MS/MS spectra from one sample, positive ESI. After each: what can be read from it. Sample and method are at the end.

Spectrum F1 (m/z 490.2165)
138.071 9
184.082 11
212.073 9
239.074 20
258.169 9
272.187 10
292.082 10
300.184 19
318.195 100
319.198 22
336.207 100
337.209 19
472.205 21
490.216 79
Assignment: Mass differences fit H2O to 472.205. No confident formula. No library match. RT 2.8 min.

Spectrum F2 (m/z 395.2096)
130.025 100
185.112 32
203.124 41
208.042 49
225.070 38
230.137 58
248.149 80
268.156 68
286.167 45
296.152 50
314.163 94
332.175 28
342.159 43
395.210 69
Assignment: No confident formula. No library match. RT 3.0 min.

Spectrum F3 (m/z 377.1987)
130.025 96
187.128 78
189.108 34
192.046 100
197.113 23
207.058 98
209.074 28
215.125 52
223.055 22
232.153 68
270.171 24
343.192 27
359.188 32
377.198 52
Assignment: Mass differences fit H2O to 359.188. No confident formula. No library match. RT 3.0 min.

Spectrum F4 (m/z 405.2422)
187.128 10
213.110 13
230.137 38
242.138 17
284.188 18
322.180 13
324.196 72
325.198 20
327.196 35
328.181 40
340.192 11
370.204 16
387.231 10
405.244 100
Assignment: Mass differences fit H2O to 387.231, H2O + NH3 to 370.204. Ranked ion formulas (unconfirmed): C19H37N2O5S+, score 0.16. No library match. RT 3.1 min.

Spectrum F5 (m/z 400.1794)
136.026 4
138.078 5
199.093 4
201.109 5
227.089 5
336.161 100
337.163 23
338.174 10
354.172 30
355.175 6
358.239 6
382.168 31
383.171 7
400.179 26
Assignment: Mass differences fit H2O to 382.168, CH2O2 to 354.172. No confident formula. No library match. RT 3.1 min.

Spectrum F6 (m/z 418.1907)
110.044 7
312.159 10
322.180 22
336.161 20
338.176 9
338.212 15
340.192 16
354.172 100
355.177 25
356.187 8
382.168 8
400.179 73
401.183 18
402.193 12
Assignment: Mass differences fit H2O to 400.179, CH2O2 + H2O to 354.172. No confident formula. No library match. RT 3.1 min.

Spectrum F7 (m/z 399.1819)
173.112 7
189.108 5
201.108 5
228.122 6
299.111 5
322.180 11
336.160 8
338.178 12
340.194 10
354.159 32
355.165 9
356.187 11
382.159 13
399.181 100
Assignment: Mass differences fit CH3NO to 354.159. No confident formula. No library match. RT 3.2 min.

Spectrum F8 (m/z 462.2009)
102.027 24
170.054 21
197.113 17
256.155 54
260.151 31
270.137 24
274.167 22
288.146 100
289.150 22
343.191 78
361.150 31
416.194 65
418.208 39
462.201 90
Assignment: Mass differences fit CH2O2 to 416.194. No confident formula. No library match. RT 3.2 min.

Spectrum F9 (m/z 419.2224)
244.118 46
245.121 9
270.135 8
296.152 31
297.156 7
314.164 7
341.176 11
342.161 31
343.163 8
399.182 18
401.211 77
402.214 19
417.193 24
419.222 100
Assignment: Mass differences fit H2O to 401.211. Ranked ion formulas (unconfirmed): C19H35N2O6S+, score 0.23. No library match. RT 3.3 min.

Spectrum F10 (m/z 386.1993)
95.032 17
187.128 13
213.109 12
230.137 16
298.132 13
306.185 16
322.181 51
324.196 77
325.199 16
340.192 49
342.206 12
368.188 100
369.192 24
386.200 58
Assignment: Mass differences fit H2O to 368.188, CH2O2 to 340.192. No confident formula. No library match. RT 3.3 min.

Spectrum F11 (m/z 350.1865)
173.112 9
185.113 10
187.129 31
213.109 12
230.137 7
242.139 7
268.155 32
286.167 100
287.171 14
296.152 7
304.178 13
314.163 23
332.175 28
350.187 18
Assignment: Tentative composition C21H24N3O2+. RT 3.4 min.

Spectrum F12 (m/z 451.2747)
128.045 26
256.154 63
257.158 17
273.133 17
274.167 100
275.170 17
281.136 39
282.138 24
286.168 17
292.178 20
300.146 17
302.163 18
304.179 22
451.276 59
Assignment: No confident formula. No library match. RT 3.5 min.

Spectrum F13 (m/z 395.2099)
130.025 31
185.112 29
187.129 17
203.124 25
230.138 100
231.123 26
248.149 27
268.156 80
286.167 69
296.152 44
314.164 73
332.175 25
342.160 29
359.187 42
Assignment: Mass differences fit 2 H2O to 359.187. No confident formula. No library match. RT 3.5 min.

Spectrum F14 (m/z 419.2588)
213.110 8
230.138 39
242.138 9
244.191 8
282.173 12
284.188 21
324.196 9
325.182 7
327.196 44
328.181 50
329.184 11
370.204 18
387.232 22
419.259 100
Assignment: Mass differences fit CH4O to 387.232. Ranked ion formulas (unconfirmed): C20H39N2O5S+, score 0.17. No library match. RT 3.5 min.

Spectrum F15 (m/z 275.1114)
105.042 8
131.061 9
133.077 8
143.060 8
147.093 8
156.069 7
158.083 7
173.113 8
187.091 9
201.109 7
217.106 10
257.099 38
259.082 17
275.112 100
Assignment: Mass differences fit H2O to 257.099, C2H2O3 to 201.109. No confident formula. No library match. RT 3.6 min.

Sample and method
Organism: Russula americana or rhodocephala
MS platform: impact HD
Study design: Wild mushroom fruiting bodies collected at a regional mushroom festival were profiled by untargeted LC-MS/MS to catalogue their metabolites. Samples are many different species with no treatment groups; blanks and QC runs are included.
Material: mushroom fruiting body tissue
Setting: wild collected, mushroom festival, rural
Extract: methanol
Study: Mount Pisgah Mushrooms 2019 Samples
